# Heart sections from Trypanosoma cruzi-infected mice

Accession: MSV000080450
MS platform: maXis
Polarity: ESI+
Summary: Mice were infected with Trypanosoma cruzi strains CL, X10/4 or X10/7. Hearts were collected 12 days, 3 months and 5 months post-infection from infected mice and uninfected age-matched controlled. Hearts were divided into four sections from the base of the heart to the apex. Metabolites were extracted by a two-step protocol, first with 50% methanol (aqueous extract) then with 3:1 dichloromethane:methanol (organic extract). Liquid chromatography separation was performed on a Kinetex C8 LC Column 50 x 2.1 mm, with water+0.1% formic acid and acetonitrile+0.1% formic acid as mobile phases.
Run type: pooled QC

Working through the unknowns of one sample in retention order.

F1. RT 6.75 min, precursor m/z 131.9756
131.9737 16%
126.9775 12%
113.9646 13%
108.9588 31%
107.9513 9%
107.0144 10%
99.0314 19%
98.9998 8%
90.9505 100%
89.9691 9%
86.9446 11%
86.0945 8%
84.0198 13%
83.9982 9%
Likely inorganic or metal-containing ion. A better scan would help confirm this.

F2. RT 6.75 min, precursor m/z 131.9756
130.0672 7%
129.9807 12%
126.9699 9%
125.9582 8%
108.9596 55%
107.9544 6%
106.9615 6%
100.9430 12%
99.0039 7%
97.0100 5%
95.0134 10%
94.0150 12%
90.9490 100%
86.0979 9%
Likely inorganic or metal-containing ion.

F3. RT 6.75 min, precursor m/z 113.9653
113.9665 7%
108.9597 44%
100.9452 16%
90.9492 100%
Likely iron adduct ion: FeC2H4NO+. A better scan would help confirm this.

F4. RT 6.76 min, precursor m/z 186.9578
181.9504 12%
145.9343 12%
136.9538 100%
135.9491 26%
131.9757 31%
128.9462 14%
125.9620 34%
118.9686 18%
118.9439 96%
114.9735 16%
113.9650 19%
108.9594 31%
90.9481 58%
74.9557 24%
Likely inorganic or metal-containing ion. A better scan would help confirm this.

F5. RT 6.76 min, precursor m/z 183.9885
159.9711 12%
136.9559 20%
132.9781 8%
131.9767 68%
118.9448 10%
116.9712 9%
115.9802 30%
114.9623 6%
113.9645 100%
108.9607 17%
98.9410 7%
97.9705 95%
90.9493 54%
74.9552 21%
Likely inorganic or metal-containing ion.

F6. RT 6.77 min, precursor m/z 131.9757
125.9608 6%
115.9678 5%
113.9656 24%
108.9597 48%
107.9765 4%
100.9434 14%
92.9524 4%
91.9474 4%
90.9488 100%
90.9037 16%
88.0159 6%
Likely inorganic or metal-containing ion.

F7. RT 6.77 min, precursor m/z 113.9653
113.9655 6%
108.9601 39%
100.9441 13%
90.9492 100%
Likely iron adduct ion: FeC2H4NO+. A better scan would help confirm this.

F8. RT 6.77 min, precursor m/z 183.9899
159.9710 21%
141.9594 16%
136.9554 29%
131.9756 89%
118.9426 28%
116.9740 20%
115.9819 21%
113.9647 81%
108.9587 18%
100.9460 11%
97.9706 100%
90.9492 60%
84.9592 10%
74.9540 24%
Likely inorganic or metal-containing ion.

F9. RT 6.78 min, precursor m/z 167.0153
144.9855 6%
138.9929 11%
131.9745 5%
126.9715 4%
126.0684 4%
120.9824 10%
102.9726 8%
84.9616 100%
Likely inorganic or metal-containing ion.

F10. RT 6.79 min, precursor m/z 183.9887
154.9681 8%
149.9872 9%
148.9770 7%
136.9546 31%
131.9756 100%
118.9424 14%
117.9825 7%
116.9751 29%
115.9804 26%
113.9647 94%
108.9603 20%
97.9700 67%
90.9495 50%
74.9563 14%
Likely inorganic or metal-containing ion.

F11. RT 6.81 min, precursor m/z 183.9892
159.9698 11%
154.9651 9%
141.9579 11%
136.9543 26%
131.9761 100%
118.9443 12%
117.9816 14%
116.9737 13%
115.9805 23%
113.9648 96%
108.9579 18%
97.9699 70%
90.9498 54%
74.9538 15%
Likely inorganic or metal-containing ion.

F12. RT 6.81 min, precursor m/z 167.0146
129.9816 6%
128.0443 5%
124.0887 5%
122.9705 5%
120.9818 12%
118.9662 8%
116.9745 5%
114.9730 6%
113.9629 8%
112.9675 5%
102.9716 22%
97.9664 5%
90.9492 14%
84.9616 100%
Likely inorganic or metal-containing ion. A better scan would help confirm this.

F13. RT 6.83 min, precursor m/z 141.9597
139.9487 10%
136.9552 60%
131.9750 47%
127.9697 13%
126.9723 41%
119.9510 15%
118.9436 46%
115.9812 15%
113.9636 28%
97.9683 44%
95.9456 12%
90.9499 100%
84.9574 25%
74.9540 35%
Likely inorganic or metal-containing ion.

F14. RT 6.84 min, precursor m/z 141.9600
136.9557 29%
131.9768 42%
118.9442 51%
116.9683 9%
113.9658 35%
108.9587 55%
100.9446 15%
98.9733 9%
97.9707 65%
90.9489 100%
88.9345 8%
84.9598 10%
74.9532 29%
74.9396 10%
Likely inorganic or metal-containing ion.

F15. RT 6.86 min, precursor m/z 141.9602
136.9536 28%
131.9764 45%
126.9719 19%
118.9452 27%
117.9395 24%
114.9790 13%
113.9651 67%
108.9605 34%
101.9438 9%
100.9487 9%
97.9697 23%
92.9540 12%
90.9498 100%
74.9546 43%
Likely inorganic or metal-containing ion.

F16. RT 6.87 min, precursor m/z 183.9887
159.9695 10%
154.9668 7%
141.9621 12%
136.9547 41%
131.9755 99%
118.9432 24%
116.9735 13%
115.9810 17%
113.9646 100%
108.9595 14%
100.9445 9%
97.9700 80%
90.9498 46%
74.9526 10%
Likely inorganic or metal-containing ion.

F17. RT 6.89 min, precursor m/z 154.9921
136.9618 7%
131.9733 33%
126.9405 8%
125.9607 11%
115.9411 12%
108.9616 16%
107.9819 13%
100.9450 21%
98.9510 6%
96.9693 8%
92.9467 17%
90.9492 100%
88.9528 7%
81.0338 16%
Likely inorganic or metal-containing ion. A better scan would help confirm this.

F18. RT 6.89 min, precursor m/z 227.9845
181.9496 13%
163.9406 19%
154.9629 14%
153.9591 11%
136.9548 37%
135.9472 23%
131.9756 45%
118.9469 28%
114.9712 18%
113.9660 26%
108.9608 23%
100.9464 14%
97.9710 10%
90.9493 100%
Likely inorganic or metal-containing ion.

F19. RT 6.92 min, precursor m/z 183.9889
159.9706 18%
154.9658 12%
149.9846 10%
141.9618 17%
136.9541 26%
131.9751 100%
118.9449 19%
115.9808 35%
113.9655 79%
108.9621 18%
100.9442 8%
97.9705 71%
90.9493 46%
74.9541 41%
Likely inorganic or metal-containing ion.

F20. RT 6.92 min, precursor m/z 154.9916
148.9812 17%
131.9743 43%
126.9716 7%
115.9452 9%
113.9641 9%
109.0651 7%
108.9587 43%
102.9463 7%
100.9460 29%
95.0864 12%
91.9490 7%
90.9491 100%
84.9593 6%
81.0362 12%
Likely inorganic or metal-containing ion.

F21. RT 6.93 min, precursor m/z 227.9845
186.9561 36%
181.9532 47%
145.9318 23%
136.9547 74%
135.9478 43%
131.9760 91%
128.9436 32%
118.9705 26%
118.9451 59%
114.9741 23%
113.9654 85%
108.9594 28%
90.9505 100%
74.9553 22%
Likely inorganic or metal-containing ion.

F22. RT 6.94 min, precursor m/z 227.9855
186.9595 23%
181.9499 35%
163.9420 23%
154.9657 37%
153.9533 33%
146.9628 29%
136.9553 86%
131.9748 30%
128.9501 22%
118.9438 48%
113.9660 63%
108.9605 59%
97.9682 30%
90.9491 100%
Likely inorganic or metal-containing ion.

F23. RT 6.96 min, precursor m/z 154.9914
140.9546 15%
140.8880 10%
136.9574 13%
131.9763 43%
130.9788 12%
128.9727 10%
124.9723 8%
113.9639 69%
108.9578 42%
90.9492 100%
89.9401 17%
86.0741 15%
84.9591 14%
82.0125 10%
Likely inorganic or metal-containing ion. A better scan would help confirm this.

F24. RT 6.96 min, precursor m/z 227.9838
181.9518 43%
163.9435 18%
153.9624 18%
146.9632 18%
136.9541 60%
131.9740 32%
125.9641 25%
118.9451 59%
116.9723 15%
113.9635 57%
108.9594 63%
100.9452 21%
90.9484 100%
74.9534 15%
Likely inorganic or metal-containing ion.
